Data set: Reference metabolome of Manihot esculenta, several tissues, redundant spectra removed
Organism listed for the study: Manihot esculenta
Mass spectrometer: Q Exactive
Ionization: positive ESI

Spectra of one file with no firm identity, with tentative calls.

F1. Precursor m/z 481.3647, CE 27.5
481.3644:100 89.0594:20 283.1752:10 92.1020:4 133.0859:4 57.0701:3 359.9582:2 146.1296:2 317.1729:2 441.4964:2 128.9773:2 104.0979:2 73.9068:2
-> Low-mass fragments fit 133.0859 C6H13O3+, 89.0594 C4H9O2+, 57.0701 C4H9+. No confident formula. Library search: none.

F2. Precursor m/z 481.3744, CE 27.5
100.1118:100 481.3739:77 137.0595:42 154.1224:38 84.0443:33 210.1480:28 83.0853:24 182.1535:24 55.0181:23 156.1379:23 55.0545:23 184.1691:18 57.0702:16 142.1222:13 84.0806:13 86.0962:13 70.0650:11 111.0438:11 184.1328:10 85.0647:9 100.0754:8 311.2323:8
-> Tentative formulas, best first: C26H49N4O4+ 0.88. Top candidate: [M+H]+ of C26H48N4O4. Assuming C26H49N4O4+: assigned ions: 311.2323 C17H31N2O3+, 210.1480 C12H20NO2+, 184.1691 C11H22NO+, 184.1328 C10H18NO2+, 182.1535 C11H20NO+, 156.1379 C9H18NO+, 154.1224 C9H16NO+, 142.1222 C8H16NO+, 137.0595 C8H9O2+, 111.0438 C6H7O2+, 100.1118 C6H14N+, 100.0754 C5H10NO+, 86.0962 C5H12N+, 85.0647 C5H9O+, 84.0806 C5H10N+, 84.0443 C4H6NO+, 83.0853 C6H11+, 70.0650 C4H8N+, 57.0702 C4H9+, 55.0545 C4H7+, 55.0181 C3H3O+. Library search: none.

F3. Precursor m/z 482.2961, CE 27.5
81.0697:100[C6H9+] 95.0853:90[C7H11+] 67.0543:75[C5H7+] 121.1010:67[C9H13+] 167.0701:66[C9H11O3+] 70.0650:55[C4H8N+] 361.1630:46 93.0696:46[C7H9+] 161.0594:46[C10H9O2+] 239.1998:43[C15H27O2+] 189.0908:43[C12H13O2+] 79.0540:39[C6H7+] 91.0540:35[C7H7+] 86.0963:34[C5H12N+] 84.0806:33[C5H10N+] 109.1007:32[C8H13+] 181.0856:32[C10H13O3+] 107.0853:31[C8H11+] 435.2012:28 55.0545:28[C4H7+] 105.0695:27[C8H9+] 72.0808:27[C4H10N+]
-> Tentative composition C23H40N5O6+. This spectrum alone may not be enough to confirm it.
